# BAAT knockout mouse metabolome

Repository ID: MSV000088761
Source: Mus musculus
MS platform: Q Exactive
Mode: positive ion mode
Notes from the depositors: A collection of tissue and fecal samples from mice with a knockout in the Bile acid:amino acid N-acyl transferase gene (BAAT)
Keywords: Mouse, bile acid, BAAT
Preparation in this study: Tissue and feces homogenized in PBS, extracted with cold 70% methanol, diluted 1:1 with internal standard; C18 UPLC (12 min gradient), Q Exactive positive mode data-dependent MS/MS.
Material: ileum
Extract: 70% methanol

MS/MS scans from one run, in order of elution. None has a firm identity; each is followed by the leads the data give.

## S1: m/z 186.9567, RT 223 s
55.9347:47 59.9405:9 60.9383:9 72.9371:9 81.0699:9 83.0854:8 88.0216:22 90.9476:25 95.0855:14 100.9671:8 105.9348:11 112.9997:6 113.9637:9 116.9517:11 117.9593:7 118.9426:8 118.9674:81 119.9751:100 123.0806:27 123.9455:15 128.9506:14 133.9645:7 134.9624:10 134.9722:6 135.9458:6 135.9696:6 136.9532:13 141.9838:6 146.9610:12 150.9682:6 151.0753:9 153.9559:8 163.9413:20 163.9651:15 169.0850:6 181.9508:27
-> Reads as inorganic or metal-containing ion.

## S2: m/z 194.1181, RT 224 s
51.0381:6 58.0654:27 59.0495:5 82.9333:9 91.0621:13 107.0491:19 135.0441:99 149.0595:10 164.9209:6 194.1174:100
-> Tentatively (4-carboxyphenyl)methyl-trimethylazanium, C[N+](C)(C)Cc1ccc(C(=O)O)cc1 (C11H16NO2, [M]+).
Candidates for C11H16NO2 [M]+, with the chance of each: 0.55 (4-carboxyphenyl)methyl-trimethylazanium, C[N+](C)(C)Cc1ccc(C(=O)O)cc1; 0.06 (3-carboxyphenyl)methyl-trimethylazanium, C[N+](C)(C)Cc1cccc(C(=O)O)c1; 0.39 not listed
Peak formulas, by exact mass: 194.1174: C11H16NO2+ precursor; 149.0595: C9H9O2+ (C2H7N lost); 135.0441: C8H7O2+ (C3H9N lost); 107.0491: C7H7O+ (C4H9NO lost); 59.0495: C3H7O+ (C8H9NO lost); 58.0654: C3H8N+ (C8H8O2 lost)

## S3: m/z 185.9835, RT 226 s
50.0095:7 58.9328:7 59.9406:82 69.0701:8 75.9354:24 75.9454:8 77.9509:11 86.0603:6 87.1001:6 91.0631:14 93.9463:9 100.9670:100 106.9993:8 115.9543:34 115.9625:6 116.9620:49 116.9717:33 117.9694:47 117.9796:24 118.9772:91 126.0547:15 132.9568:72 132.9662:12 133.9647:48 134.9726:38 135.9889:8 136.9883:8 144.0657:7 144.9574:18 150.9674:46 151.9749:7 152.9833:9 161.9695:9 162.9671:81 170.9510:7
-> Reads as inorganic or metal-containing ion.

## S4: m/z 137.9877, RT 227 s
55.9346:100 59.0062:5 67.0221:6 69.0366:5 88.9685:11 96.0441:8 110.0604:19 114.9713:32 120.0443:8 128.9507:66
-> Reads as inorganic or metal-containing ion.

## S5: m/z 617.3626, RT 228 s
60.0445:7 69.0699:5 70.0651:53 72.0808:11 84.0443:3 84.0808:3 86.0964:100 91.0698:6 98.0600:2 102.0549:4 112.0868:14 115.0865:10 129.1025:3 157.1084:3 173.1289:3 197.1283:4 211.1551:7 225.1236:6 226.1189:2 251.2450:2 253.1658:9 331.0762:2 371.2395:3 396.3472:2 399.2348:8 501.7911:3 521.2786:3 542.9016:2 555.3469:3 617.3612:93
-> Ion C26H49N8O9+, likely [M+H]+ of C26H48N8O9; structure open.
Peak formulas, by exact mass: 617.3612: C26H49N8O9+ precursor; 253.1658: C12H21N4O2+; 225.1236: C11H17N2O3+; 211.1551: C10H19N4O+; 115.0865: C5H11N2O+; 112.0868: C5H10N3+; 102.0549: C4H8NO2+; 86.0964: C5H12N+; 72.0808: C4H10N+; 70.0651: C4H8N+; 69.0699: C5H9+; 60.0445: C2H6NO+

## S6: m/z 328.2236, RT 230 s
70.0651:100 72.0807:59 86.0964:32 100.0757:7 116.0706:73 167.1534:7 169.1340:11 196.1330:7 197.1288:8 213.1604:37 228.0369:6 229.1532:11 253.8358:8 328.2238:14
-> Tentatively Leu-Val-Pro, CC(C)CC(N)C(=O)NC(C(=O)N1CCCC1C(=O)O)C(C)C or a related isomer (C16H29N3O4, [M+H]+). Likely class: Carboxylic acids and derivatives.
Candidates for C16H29N3O4 [M+H]+, with the chance of each: 0.14 Ile-Val-Pro, CCC(C)C(N)C(=O)NC(C(=O)N1CCCC1C(=O)O)C(C)C; 0.06 Leu-Val-Pro, CC(C)CC(N)C(=O)NC(C(=O)N1CCCC1C(=O)O)C(C)C; 0.06 Val-Ile-Pro, CCC(C)C(NC(=O)C(N)C(C)C)C(=O)N1CCCC1C(=O)O; 0.74 not listed
Peak formulas, by exact mass: 328.2238: C16H30N3O4+ precursor; 213.1604: C11H21N2O2+ (C5H9NO2 lost); 197.1288: C10H17N2O2+ (C6H13NO2 lost); 196.1330: C11H18NO2+ (C5H12N2O2 lost); 169.1340: C9H17N2O+ (C7H13NO3 lost); 167.1534: C10H19N2+ (C6H11NO4 lost); 116.0706: C5H10NO2+; 100.0757: C5H10NO+; 86.0964: C5H12N+; 72.0807: C4H10N+; 70.0651: C4H8N+

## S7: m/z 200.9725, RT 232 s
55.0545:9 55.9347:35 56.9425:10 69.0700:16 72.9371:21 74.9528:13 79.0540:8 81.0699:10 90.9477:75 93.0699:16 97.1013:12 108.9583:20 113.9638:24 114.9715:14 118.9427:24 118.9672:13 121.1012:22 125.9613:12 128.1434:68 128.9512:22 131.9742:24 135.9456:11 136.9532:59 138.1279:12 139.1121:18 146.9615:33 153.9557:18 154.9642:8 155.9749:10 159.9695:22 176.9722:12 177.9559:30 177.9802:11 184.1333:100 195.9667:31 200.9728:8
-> Reads as inorganic or metal-containing ion.

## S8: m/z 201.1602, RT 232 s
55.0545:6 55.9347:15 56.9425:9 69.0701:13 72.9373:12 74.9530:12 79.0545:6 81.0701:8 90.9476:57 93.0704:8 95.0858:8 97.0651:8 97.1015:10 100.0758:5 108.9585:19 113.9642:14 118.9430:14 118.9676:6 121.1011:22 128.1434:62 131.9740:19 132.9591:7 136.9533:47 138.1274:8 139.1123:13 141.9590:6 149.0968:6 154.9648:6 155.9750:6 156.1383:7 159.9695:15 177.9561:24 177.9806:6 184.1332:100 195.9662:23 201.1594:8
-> Tentative composition C10H21N2O2+. Much of the strong signal is not assigned to this ion.

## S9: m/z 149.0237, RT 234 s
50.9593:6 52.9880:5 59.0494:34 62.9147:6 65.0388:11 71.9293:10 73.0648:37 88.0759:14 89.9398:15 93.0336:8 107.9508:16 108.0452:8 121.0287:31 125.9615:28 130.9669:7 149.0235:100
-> Ion formula C8H5O3+; adduct and structure open. A better scan would help confirm this.

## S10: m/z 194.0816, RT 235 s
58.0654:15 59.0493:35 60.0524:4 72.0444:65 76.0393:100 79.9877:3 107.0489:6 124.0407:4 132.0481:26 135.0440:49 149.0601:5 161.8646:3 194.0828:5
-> [M+H]+ of C10H11NO3, probably Phenylacetylglycine, O=C(O)CNC(=O)Cc1ccccc1.
Candidates for C10H11NO3 [M+H]+, with the chance of each: 0.72 Phenylacetylglycine, O=C(O)CNC(=O)Cc1ccccc1; 0.28 not listed
Peak formulas, by exact mass: 194.0828: C10H12NO3+ precursor; 149.0601: C9H9O2+ (CH3NO lost); 135.0440: C8H7O2+ (C2H5NO lost); 107.0489: C7H7O+ (C3H5NO2 lost); 76.0393: C2H6NO2+ (C8H6O lost); 72.0444: C3H6NO+ (C7H6O2 lost); 59.0493: C3H7O+ (C7H5NO2 lost); 58.0654: C3H8N+ (C7H4O3 lost)

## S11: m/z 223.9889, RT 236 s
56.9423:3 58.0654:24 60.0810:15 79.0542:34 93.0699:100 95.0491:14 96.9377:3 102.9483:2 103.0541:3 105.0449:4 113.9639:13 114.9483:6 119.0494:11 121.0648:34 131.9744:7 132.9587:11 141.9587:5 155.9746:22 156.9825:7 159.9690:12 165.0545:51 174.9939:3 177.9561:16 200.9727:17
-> No annotation.

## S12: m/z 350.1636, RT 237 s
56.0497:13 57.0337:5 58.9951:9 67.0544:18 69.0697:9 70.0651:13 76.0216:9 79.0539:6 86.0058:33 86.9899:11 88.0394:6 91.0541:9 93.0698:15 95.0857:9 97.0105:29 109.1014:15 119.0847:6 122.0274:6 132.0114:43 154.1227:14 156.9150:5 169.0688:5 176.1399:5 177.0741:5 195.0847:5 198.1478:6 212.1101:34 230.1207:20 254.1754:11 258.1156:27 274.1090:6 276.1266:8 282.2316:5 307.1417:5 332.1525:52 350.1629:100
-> Ion C15H28NO6S+, likely [M+H]+ of C15H27NO6S; structure open.
Candidates for C15H27NO6S [M+H]+, with the chance of each: 0.21 O=C(CCCCCCCC1NC(C(=O)O)CS1)OCC(O)CO (in silico); 0.79 not listed
Peak formulas, by exact mass: 350.1629: C15H28NO6S+ precursor; 332.1525: C15H26NO5S+ (H2O lost); 276.1266: C12H22NO4S+ (C3H6O2 lost); 258.1156: C12H20NO3S+ (C3H8O3 lost); 254.1754: C14H24NO3+ (CH4O3S lost); 230.1207: C11H20NO2S+ (C4H8O4 lost); 212.1101: C11H18NOS+ (C4H10O5 lost); 177.0741: C11H13S+ (C4H15NO6 lost); 169.0688: C9H13OS+ (C6H15NO5 lost); 154.1227: C9H16NO+ (C6H12O5S lost); 132.0114: C4H6NO2S+; 122.0274: C3H8NO2S+; 119.0847: C9H11+; 109.1014: C8H13+; 97.0105: C5H5S+; 95.0857: C7H11+; 93.0698: C7H9+; 91.0541: C7H7+; 88.0394: C3H6NO2+; 86.9899: C3H3OS+; 86.0058: C3H4NS+; 79.0539: C6H7+; 76.0216: C2H6NS+; 70.0651: C4H8N+; 69.0697: C5H9+; 67.0544: C5H7+; 58.9951: C2H3S+; 57.0337: C3H5O+; 56.0497: C3H6N+

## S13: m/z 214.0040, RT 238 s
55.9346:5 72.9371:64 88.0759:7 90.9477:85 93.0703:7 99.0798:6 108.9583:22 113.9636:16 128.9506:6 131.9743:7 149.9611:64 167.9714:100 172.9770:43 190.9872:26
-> Reads as inorganic or metal-containing ion.

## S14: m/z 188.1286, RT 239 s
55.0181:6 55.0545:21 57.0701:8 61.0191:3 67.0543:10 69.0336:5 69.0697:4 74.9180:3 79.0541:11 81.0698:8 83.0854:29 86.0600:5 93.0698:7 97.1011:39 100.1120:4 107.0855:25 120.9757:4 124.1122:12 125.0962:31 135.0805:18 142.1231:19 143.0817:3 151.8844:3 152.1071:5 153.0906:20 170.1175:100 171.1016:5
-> Tentatively 9-amino-9-oxononanoic acid, NC(=O)CCCCCCCC(=O)O (C9H17NO3, [M+H]+). Likely class: Fatty Acyls.
Candidates for C9H17NO3 [M+H]+, with the chance of each: 0.51 9-amino-9-oxononanoic acid, NC(=O)CCCCCCCC(=O)O; 0.07 8-amino-7-oxononanoic acid, CC(N)C(=O)CCCCCC(=O)O; 0.05 8-amino-2-methyl-8-oxooctanoic acid, CC(CCCCCC(N)=O)C(=O)O; 0.37 not listed
Peak formulas, by exact mass: 171.1016: C9H15O3+ (NH3 lost); 170.1175: C9H16NO2+ (H2O lost); 153.0906: C9H13O2+ (H2O + NH3 lost); 152.1071: C9H14NO+ (2 H2O lost); 142.1231: C8H16NO+ (CH2O2 lost); 135.0805: C9H11O+ (2 H2O + NH3 lost); 125.0962: C8H13O+ (CH5NO2 lost); 124.1122: C8H14N+ (CH2O2 + H2O lost); 107.0855: C8H11+ (CH7NO3 lost); 100.1120: C6H14N+ (C3H4O3 lost); 97.1011: C7H13+ (C2H5NO3 lost); 93.0698: C7H9+ (C2H9NO3 lost); 86.0600: C4H8NO+ (C5H10O2 lost); 83.0854: C6H11+ (C3H7NO3 lost); 81.0698: C6H9+ (C3H9NO3 lost); 79.0541: C6H7+ (C3H11NO3 lost); 69.0336: C4H5O+ (C5H13NO2 lost); 67.0543: C5H7+ (C4H11NO3 lost); 57.0701: C4H9+ (C5H9NO3 lost); 55.0545: C4H7+ (C5H11NO3 lost); 55.0181: C3H3O+ (C6H15NO2 lost)

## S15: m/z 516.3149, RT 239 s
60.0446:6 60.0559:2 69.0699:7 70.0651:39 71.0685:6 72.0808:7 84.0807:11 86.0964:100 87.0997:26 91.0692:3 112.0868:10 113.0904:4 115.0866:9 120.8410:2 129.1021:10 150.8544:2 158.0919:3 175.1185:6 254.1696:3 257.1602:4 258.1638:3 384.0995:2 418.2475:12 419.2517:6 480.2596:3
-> Ion C22H42N7O7+, likely [M+H]+ of C22H41N7O7; structure open. A better scan would help confirm this.
Peak formulas, by exact mass: 257.1602: C11H21N4O3+; 175.1185: C6H15N4O2+; 129.1021: C6H13N2O+; 115.0866: C5H11N2O+; 112.0868: C5H10N3+; 86.0964: C5H12N+; 84.0807: C5H10N+; 72.0808: C4H10N+; 70.0651: C4H8N+; 69.0699: C5H9+; 60.0446: C2H6NO+

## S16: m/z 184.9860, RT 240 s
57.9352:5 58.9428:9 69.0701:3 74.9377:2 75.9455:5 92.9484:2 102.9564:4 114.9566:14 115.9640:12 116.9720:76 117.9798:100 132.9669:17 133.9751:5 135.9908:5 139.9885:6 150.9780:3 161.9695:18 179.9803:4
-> Reads as inorganic or metal-containing ion.
